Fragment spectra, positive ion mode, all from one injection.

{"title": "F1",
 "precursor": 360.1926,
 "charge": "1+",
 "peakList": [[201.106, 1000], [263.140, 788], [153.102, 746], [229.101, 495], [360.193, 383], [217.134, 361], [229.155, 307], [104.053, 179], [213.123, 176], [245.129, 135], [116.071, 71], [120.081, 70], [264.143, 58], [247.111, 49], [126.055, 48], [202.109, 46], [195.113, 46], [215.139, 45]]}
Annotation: The ion is C19H26N3O4+. A better scan would help confirm this. Estimated probability 0.92. Observed at 2.3 min.
Fragment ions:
360.193 C19H26N3O4+ precursor
263.140 C14H19N2O3+ (loss of C5H7NO)
247.111 C18H15O+
245.129 C14H17N2O2+
229.155 C11H21N2O3+
229.101 C18H13+
217.134 C13H17N2O+
215.139 C10H19N2O3+
213.123 C10H17N2O3+
195.113 C10H15N2O2+
153.102 C8H13N2O+
126.055 C6H8NO2+
120.081 C8H10N+
116.071 C5H10NO2+

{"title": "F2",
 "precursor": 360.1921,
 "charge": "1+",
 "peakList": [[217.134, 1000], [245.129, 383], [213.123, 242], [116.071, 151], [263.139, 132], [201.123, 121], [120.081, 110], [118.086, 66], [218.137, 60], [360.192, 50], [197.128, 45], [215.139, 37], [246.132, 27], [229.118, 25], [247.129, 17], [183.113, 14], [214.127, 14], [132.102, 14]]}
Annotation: Tentatively Pro-Phe-Pro, O=C(NC(Cc1ccccc1)C(=O)N1CCCC1C(=O)O)C1CCCN1 or a related isomer (C19H25N3O4, [M+H]+). Class: Polypeptides. Estimated probability 0.51. Observed at 2.6 min.
Fragment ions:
360.192 C19H26N3O4+ precursor
263.139 C14H19N2O3+ (loss of C5H7NO)
245.129 C14H17N2O2+
217.134 C13H17N2O+
213.123 C10H17N2O3+
201.123 C9H17N2O3+
197.128 C10H17N2O2+
120.081 C8H10N+
118.086 C5H12NO2+
116.071 C5H10NO2+
Ranked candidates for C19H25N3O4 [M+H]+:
Pro-Phe-Pro, O=C(NC(Cc1ccccc1)C(=O)N1CCCC1C(=O)O)C1CCCN1 0.28
Phe-Pro-Pro, NC(Cc1ccccc1)C(=O)N1CCCC1C(=O)N1CCCC1C(=O)O 0.22
none of these 0.50

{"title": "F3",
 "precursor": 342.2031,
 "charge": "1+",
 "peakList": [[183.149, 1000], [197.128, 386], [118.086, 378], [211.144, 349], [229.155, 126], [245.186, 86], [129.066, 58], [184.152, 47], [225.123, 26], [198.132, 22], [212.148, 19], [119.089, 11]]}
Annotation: Ion formula probably C16H28N3O5+. Another ion of the same compound would help confirm this. Estimated probability 0.86. Observed at 2.7 min.
Fragment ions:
245.186 C12H25N2O3+ (loss of C4H3NO2)
229.155 C11H21N2O3+
211.144 C11H19N2O2+
197.128 C10H17N2O2+
183.149 C10H19N2O+
129.066 C5H9N2O2+
118.086 C5H12NO2+

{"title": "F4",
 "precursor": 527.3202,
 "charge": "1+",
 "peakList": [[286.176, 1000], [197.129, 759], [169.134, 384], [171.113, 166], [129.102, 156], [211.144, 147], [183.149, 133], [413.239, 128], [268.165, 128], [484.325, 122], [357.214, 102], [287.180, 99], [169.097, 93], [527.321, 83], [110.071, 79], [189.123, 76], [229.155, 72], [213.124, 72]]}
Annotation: C24H43N6O7+; most likely C24H42N6O7 as [M+H]+. No structure assigned. Class: Polypeptides. Estimated probability 0.89. Observed at 2.4 min.
Fragment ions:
527.321 C24H43N6O7+ precursor
413.239 C19H33N4O6+
357.214 C16H29N4O5+
286.176 C13H24N3O4+
268.165 C13H22N3O3+
229.155 C11H21N2O3+
213.124 C10H17N2O3+
211.144 C11H19N2O2+
197.129 C10H17N2O2+
189.123 C8H17N2O3+
183.149 C10H19N2O+
171.113 C8H15N2O2+
169.134 C9H17N2O+
169.097 C8H13N2O2+
110.071 C5H8N3+

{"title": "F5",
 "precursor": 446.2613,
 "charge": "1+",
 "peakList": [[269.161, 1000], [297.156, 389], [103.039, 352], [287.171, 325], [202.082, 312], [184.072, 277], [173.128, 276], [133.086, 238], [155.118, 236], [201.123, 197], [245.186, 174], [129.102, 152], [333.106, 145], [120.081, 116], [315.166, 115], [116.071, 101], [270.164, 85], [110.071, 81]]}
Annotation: Ion formula probably C19H36N5O7+. Estimated probability 0.83. Observed at 2.4 min.
Fragment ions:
315.166 C13H23N4O5+
297.156 C13H21N4O4+
287.171 C12H23N4O4+
269.161 C12H21N4O3+
245.186 C12H25N2O3+
202.082 C7H12N3O4+
201.123 C9H17N2O3+
184.072 C7H10N3O3+
173.128 C8H17N2O2+
155.118 C8H15N2O+
133.086 C6H13O3+
120.081 C8H10N+
116.071 C5H10NO2+
110.071 C5H8N3+
103.039 C4H7O3+
Ranked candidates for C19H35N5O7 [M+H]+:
CCC(C)C(NC(=O)CNC(=O)CNC(=O)C(N)CO)C(=O)NC(CC(C)C)C(=O)O (in silico) 0.08
CCC(C)C(N)C(=O)NCC(=O)NC(CO)C(=O)NCC(=O)NC(CC(C)C)C(=O)O 0.04
none of these 0.88

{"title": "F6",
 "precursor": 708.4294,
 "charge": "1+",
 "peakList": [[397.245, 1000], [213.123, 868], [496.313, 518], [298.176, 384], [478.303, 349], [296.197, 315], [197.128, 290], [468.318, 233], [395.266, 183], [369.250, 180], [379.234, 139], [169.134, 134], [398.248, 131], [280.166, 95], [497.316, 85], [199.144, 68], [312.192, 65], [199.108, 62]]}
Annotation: Likely CC(C)C(NC(=O)C(NC(=O)C1CCCN1C(=O)C(N)C(C)O)C(C)C)C(=O)NC(C(=O)N1CCCC1C(=O)N1CCCC1C(=O)O)C(C)C or a close isomer (C34H57N7O9, [M+H]+). Class: Polypeptides. Estimated probability 0.80. Observed at 2.6 min.
Fragment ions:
496.313 C24H42N5O6+
312.192 C15H26N3O4+
298.176 C14H24N3O4+
296.197 C15H26N3O3+
280.166 C14H22N3O3+
213.123 C10H17N2O3+
199.144 C10H19N2O2+
199.108 C9H15N2O3+
197.128 C10H17N2O2+
169.134 C9H17N2O+
Ranked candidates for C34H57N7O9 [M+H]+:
CC(C)C(NC(=O)C(NC(=O)C1CCCN1C(=O)C(N)C(C)O)C(C)C)C(=O)NC(C(=O)N1CCCC1C(=O)N1CCCC1C(=O)O)C(C)C 0.80
none of these 0.20

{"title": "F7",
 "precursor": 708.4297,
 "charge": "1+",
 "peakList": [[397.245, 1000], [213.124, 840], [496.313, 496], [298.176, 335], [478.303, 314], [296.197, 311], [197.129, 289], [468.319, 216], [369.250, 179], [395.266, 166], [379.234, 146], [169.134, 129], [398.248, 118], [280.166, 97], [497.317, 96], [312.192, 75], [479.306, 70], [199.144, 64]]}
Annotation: Likely CC(C)C(NC(=O)C(NC(=O)C1CCCN1C(=O)C(N)C(C)O)C(C)C)C(=O)NC(C(=O)N1CCCC1C(=O)N1CCCC1C(=O)O)C(C)C or a close isomer (C34H57N7O9, [M+H]+). Class: Polypeptides. Estimated probability 0.80. Observed at 2.7 min.
Fragment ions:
496.313 C24H42N5O6+
298.176 C14H24N3O4+
296.197 C15H26N3O3+
280.166 C14H22N3O3+
213.124 C10H17N2O3+
199.144 C10H19N2O2+
197.129 C10H17N2O2+
169.134 C9H17N2O+
Ranked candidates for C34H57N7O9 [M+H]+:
CC(C)C(NC(=O)C(NC(=O)C1CCCN1C(=O)C(N)C(C)O)C(C)C)C(=O)NC(C(=O)N1CCCC1C(=O)N1CCCC1C(=O)O)C(C)C 0.80
none of these 0.20

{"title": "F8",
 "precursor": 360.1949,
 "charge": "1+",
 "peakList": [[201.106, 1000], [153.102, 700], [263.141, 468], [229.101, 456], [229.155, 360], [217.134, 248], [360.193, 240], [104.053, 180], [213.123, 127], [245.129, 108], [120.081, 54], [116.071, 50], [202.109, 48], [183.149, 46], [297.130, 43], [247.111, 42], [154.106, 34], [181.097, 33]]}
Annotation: C16H30N3O4S+; most likely C16H29N3O4S as [M+H]+. No structure assigned. Estimated probability 0.86. Observed at 2.4 min.
Fragment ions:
360.193 C16H30N3O4S+ precursor
247.111 C10H19N2O3S+
245.129 C14H17N2O2+
229.155 C11H21N2O3+
229.101 C10H17N2O2S+
217.134 C13H17N2O+
213.123 C10H17N2O3+
201.106 C9H17N2OS+
183.149 C10H19N2O+
153.102 C8H13N2O+
120.081 C8H10N+
116.071 C5H10NO2+
104.053 C4H10NS+

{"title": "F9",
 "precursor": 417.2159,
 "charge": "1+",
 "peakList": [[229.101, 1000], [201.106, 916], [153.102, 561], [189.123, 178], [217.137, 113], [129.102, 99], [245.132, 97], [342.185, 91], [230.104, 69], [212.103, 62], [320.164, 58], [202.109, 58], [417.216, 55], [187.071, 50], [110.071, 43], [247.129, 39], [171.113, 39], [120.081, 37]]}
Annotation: C18H33N4O5S+; most likely C18H32N4O5S as [M+H]+. No structure assigned. Estimated probability 0.89. Observed at 2.1 min.
Fragment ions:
417.216 C18H33N4O5S+ precursor
342.185 C16H28N3O3S+ (loss of C2H5NO2)
320.164 C13H26N3O4S+ (loss of C5H7NO)
245.132 C11H21N2O2S+
217.137 C10H21N2OS+
212.103 C9H14N3O3+
201.106 C9H17N2OS+
189.123 C8H17N2O3+
187.071 C7H11N2O4+
153.102 C8H13N2O+
110.071 C5H8N3+

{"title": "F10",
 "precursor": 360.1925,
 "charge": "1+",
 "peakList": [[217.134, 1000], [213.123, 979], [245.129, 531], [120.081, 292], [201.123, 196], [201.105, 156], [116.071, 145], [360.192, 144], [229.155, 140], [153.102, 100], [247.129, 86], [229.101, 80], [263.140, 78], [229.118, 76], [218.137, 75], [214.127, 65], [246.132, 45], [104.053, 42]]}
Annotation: Likely Phe-Pro-Pro, NC(Cc1ccccc1)C(=O)N1CCCC1C(=O)N1CCCC1C(=O)O or a close isomer (C19H25N3O4, [M+H]+). Class: Polypeptides. Estimated probability 0.74. Observed at 2.5 min.
Fragment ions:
360.192 C19H26N3O4+ precursor
263.140 C14H19N2O3+ (loss of C5H7NO)
245.129 C14H17N2O2+
229.155 C11H21N2O3+
229.118 C10H17N2O4+
229.101 C18H13+
217.134 C13H17N2O+
213.123 C10H17N2O3+
201.123 C9H17N2O3+
153.102 C8H13N2O+
120.081 C8H10N+
116.071 C5H10NO2+
Ranked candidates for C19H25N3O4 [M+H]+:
Phe-Pro-Pro, NC(Cc1ccccc1)C(=O)N1CCCC1C(=O)N1CCCC1C(=O)O 0.74
Pro-Phe-Pro, O=C(NC(Cc1ccccc1)C(=O)N1CCCC1C(=O)O)C1CCCN1 0.06
none of these 0.20

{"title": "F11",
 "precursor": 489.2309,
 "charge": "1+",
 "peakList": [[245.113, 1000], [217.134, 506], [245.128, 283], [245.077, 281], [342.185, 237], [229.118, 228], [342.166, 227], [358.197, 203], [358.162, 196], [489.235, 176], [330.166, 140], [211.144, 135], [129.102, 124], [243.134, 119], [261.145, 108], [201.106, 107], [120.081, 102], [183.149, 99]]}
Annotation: Fragments with one fitting formula: 120.081 C8H10N+. Observed at 2.1 min.

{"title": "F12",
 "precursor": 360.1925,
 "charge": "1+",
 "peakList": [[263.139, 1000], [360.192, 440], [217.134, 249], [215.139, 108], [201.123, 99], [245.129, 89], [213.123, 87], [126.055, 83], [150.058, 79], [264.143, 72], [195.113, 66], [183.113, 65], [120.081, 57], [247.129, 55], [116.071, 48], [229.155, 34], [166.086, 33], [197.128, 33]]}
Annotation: Tentatively Pro-Pro-Phe, O=C(O)C(Cc1ccccc1)NC(=O)C1CCCN1C(=O)C1CCCN1 or a related isomer (C19H25N3O4, [M+H]+). Class: Polypeptides. Estimated probability 0.55. Observed at 2.2 min.
Fragment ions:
360.192 C19H26N3O4+ precursor
263.139 C14H19N2O3+ (loss of C5H7NO)
245.129 C14H17N2O2+
217.134 C13H17N2O+
215.139 C10H19N2O3+
213.123 C10H17N2O3+
201.123 C9H17N2O3+
195.113 C10H15N2O2+
183.113 C9H15N2O2+
126.055 C6H8NO2+
120.081 C8H10N+
116.071 C5H10NO2+
Ranked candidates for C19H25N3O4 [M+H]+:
Pro-Pro-Phe, O=C(O)C(Cc1ccccc1)NC(=O)C1CCCN1C(=O)C1CCCN1 0.55
Pro-Phe-Pro, O=C(NC(Cc1ccccc1)C(=O)N1CCCC1C(=O)O)C1CCCN1 0.07
Phe-Pro-Pro, NC(Cc1ccccc1)C(=O)N1CCCC1C(=O)N1CCCC1C(=O)O 0.03
none of these 0.35

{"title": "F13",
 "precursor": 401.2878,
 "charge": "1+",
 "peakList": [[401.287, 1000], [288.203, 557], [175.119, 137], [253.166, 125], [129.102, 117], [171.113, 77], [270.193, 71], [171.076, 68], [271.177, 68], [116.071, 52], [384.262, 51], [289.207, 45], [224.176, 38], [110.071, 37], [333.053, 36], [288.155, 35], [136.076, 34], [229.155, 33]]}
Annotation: Likely IIR, CCC(C)C(N)C(=O)NC(C(=O)NC(CCCN=C(N)N)C(=O)O)C(C)CC or a close isomer (C18H36N6O4, [M+H]+). Class: Polypeptides. Estimated probability 0.81. Observed at 2.0 min.
Fragment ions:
401.287 C18H37N6O4+ precursor
384.262 C18H34N5O4+ (loss of NH3)
288.203 C12H26N5O3+
271.177 C12H23N4O3+
270.193 C12H24N5O2+
253.166 C12H21N4O2+
229.155 C11H21N2O3+
224.176 C12H22N3O+
175.119 C6H15N4O2+
171.113 C8H15N2O2+
171.076 C7H11N2O3+
136.076 C8H10NO+
116.071 C5H10NO2+
110.071 C5H8N3+

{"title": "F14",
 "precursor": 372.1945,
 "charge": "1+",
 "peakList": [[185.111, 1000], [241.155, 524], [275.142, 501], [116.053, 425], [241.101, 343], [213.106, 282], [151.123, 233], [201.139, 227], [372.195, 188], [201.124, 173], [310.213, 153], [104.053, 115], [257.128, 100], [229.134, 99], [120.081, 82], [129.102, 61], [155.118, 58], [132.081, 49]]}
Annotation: Ion formula probably C17H30N3O4S+. A better scan would help confirm this. Estimated probability 0.72. Observed at 2.6 min.
Fragment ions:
372.195 C17H30N3O4S+ precursor
310.213 C16H28N3O3+ (loss of CH2OS)
275.142 C12H23N2O3S+ (loss of C5H7NO)
257.128 C15H17N2O2+
241.155 C12H21N2O3+
241.101 C11H17N2O2S+
229.134 C14H17N2O+
213.106 C10H17N2OS+
201.139 C13H17N2+
201.124 C9H17N2O3+
185.111 C9H17N2S+
155.118 C8H15N2O+
151.123 C9H15N2+
132.081 C9H10N+
120.081 C8H10N+
116.053 C5H10NS+
104.053 C4H10NS+

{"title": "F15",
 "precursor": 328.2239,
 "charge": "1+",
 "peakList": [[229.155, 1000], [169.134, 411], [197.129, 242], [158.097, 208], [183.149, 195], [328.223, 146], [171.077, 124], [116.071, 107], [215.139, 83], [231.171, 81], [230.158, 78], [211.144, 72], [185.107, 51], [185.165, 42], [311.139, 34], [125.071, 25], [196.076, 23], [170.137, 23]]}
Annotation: C16H30N3O4+; most likely C16H29N3O4 as [M+H]+. No structure assigned. Class: Carboxylic acids and derivatives. Estimated probability 0.98. Observed at 2.7 min.
Fragment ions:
328.223 C16H30N3O4+ precursor
231.171 C11H23N2O3+ (loss of C5H7NO)
229.155 C11H21N2O3+ (loss of C5H9NO)
215.139 C10H19N2O3+
211.144 C11H19N2O2+
197.129 C10H17N2O2+
185.165 C10H21N2O+
183.149 C10H19N2O+
171.077 C7H11N2O3+
169.134 C9H17N2O+
158.097 C11H12N+
116.071 C5H10NO2+
Ranked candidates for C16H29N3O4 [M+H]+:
Diprotin B, CC(C)CC(NC(=O)C1CCCN1C(=O)C(N)C(C)C)C(=O)O 0.19
CCC(C)C(NC(=O)C1CCCN1C(=O)C(N)C(C)C)C(=O)O 0.09
none of these 0.72

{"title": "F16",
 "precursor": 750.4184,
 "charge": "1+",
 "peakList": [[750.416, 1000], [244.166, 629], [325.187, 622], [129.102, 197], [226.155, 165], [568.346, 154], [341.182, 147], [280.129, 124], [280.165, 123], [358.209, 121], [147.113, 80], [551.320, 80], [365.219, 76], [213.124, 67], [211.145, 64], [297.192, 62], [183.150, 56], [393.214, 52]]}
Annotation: Ion formula probably C34H56N9O10+. Estimated probability 0.75. Observed at 2.1 min.
Fragment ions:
750.416 C34H56N9O10+ precursor
568.346 C26H46N7O7+
280.165 C14H22N3O3+
280.129 C13H18N3O4+
244.166 C11H22N3O3+
226.155 C11H20N3O2+
213.124 C10H17N2O3+
211.145 C11H19N2O2+
183.150 C10H19N2O+
147.113 C6H15N2O2+

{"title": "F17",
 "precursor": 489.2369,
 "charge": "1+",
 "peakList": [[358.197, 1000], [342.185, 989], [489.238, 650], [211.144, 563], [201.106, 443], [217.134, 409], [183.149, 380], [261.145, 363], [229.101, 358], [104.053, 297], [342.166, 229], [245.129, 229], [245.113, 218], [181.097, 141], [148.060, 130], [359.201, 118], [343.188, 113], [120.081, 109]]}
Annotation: Ion formula probably C21H37N4O7S+. Estimated probability 0.70. Observed at 2.0 min.
Fragment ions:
489.238 C21H37N4O7S+ precursor
358.197 C16H28N3O6+
342.185 C16H28N3O3S+
342.166 C15H24N3O6+
261.145 C11H21N2O5+
245.129 C14H17N2O2+
245.113 C10H17N2O5+
217.134 C13H17N2O+
211.144 C11H19N2O2+
201.106 C9H17N2OS+
183.149 C10H19N2O+
181.097 C9H13N2O2+
148.060 C5H10NO4+
120.081 C8H10N+
104.053 C4H10NS+

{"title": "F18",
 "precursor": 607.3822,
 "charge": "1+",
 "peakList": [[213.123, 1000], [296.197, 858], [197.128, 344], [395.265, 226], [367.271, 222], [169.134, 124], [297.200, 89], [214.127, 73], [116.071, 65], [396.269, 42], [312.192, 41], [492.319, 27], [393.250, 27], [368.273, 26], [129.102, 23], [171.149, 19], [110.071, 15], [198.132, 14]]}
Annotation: Tentatively CC(C)C(NC(=O)C1CCCN1)C(=O)NC(C(=O)NC(C(=O)N1CCCC1C(=O)N1CCCC1C(=O)O)C(C)C)C(C)C or a related isomer (C30H50N6O7, [M+H]+). Class: Polypeptides. Estimated probability 0.65. Observed at 2.5 min.
Fragment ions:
395.265 C20H35N4O4+
312.192 C15H26N3O4+
296.197 C15H26N3O3+
213.123 C10H17N2O3+
197.128 C10H17N2O2+
169.134 C9H17N2O+
116.071 C5H10NO2+
Ranked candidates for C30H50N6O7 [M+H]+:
CC(C)C(NC(=O)C1CCCN1)C(=O)NC(C(=O)NC(C(=O)N1CCCC1C(=O)N1CCCC1C(=O)O)C(C)C)C(C)C 0.65
CC(C)C(N)C(=O)N1CCCC1C(=O)NC(C(=O)NC(C(=O)N1CCCC1C(=O)N1CCCC1C(=O)O)C(C)C)C(C)C (in silico) 0.04
none of these 0.31

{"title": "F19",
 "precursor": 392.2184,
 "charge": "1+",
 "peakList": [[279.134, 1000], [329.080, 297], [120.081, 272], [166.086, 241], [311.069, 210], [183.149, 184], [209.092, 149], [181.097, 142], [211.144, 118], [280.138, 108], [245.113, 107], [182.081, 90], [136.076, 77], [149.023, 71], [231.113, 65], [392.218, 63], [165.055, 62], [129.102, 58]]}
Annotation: Tentatively Ile-Pro-Tyr, CCC(C)C(N)C(=O)N1CCCC1C(=O)NC(Cc1ccc(O)cc1)C(=O)O or a related isomer (C20H29N3O5, [M+H]+). Estimated probability 0.51. Observed at 2.2 min.
Fragment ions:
392.218 C20H30N3O5+ precursor
279.134 C14H19N2O4+
245.113 C10H17N2O5+
231.113 C13H15N2O2+
211.144 C11H19N2O2+
209.092 C10H13N2O3+
183.149 C10H19N2O+
182.081 C9H12NO3+
181.097 C9H13N2O2+
166.086 C9H12NO2+
165.055 C9H9O3+
149.023 C8H5O3+
136.076 C8H10NO+
120.081 C8H10N+

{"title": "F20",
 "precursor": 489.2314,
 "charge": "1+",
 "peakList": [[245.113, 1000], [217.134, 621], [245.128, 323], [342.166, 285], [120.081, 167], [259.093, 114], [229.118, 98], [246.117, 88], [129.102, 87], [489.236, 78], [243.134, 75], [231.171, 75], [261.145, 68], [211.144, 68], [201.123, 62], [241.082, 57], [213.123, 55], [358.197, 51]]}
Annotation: Fragments with one fitting formula: 120.081 C8H10N+. Observed at 2.2 min.

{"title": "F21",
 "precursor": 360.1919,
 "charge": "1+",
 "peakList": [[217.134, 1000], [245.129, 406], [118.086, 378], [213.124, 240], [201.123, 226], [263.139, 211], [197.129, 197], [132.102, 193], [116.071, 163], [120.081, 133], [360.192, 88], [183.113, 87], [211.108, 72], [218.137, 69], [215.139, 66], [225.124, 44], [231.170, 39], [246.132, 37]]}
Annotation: Tentatively Pro-Phe-Pro, O=C(NC(Cc1ccccc1)C(=O)N1CCCC1C(=O)O)C1CCCN1 or a related isomer (C19H25N3O4, [M+H]+). Class: Polypeptides. Estimated probability 0.51. Observed at 2.7 min.
Fragment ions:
360.192 C19H26N3O4+ precursor
263.139 C14H19N2O3+ (loss of C5H7NO)
245.129 C14H17N2O2+
225.124 C11H17N2O3+
217.134 C13H17N2O+
215.139 C10H19N2O3+
213.124 C10H17N2O3+
211.108 C10H15N2O3+
201.123 C9H17N2O3+
197.129 C10H17N2O2+
183.113 C9H15N2O2+
132.102 C6H14NO2+
120.081 C8H10N+
118.086 C5H12NO2+
116.071 C5H10NO2+
Ranked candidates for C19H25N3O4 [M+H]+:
Pro-Phe-Pro, O=C(NC(Cc1ccccc1)C(=O)N1CCCC1C(=O)O)C1CCCN1 0.28
Phe-Pro-Pro, NC(Cc1ccccc1)C(=O)N1CCCC1C(=O)N1CCCC1C(=O)O 0.22
none of these 0.50

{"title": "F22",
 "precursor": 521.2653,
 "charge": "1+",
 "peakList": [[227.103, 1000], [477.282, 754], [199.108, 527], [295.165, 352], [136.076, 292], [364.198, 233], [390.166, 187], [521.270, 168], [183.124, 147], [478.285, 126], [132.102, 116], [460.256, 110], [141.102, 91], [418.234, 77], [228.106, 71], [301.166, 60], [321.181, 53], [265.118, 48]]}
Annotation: Fragments with one fitting formula: 141.102 C7H13N2O+, 136.076 C8H10NO+, 132.102 C6H14NO2+. Observed at 2.5 min.

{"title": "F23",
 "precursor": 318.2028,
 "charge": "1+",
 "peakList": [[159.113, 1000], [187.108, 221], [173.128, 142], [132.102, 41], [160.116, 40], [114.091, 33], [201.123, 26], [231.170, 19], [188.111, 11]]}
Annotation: C14H28N3O5+; most likely C14H27N3O5 as [M+H]+. No structure assigned. Class: Carboxylic acids and derivatives. Estimated probability 1.00. Observed at 1.9 min.
Fragment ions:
187.108 C8H15N2O3+
173.128 C8H17N2O2+
159.113 C7H15N2O2+
132.102 C6H14NO2+
Ranked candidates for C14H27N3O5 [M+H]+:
Ser-Val-Leu, CC(C)CC(NC(=O)C(NC(=O)C(N)CO)C(C)C)C(=O)O 0.25
Ser-Val-Ile, CCC(C)C(NC(=O)C(NC(=O)C(N)CO)C(C)C)C(=O)O 0.12
none of these 0.63

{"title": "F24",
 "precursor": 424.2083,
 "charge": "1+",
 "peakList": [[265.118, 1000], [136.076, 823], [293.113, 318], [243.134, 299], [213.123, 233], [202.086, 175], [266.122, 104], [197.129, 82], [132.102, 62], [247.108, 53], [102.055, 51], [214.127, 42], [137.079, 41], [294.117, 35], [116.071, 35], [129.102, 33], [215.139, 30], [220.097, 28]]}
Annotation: Tentatively Tyr-Leu-Glu, CC(C)CC(NC(=O)C(N)Cc1ccc(O)cc1)C(=O)NC(CCC(=O)O)C(=O)O or a related isomer (C20H29N3O7, [M+H]+). Estimated probability 0.51. Observed at 2.4 min.
Fragment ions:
293.113 C14H17N2O5+
265.118 C13H17N2O4+
247.108 C13H15N2O3+
243.134 C11H19N2O4+
213.123 C10H17N2O3+
202.086 C12H12NO2+
197.129 C10H17N2O2+
136.076 C8H10NO+
132.102 C6H14NO2+
102.055 C4H8NO2+

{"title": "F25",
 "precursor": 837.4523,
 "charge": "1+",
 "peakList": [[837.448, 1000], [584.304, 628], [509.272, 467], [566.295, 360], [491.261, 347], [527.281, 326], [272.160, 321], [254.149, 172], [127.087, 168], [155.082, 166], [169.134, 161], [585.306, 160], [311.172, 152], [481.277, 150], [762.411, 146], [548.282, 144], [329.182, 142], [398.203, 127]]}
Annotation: Ion formula probably C42H61N8O10+. Another ion of the same compound would help confirm this. Estimated probability 0.55. Observed at 2.3 min.
Fragment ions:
837.448 C42H61N8O10+ precursor
762.411 C41H56N5O9+ (loss of CH5N3O)
548.282 C25H38N7O7+
509.272 C23H37N6O7+
272.160 C12H22N3O4+
254.149 C12H20N3O3+
169.134 C9H17N2O+
155.082 C7H11N2O2+
127.087 C6H11N2O+

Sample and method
Sample origin: Variovorax sp. PDC80
Instrument: Q Exactive
Study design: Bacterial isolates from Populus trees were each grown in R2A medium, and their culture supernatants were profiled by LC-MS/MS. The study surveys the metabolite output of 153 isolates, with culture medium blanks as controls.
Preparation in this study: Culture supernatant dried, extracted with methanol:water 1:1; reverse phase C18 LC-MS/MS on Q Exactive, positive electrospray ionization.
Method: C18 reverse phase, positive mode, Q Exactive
Strain: Variovorax sp. PDC80
Extract: methanol-water (1:1)
Medium: R2A
Material: culture supernatant
Data set: Populus trees 153 microbial isolates
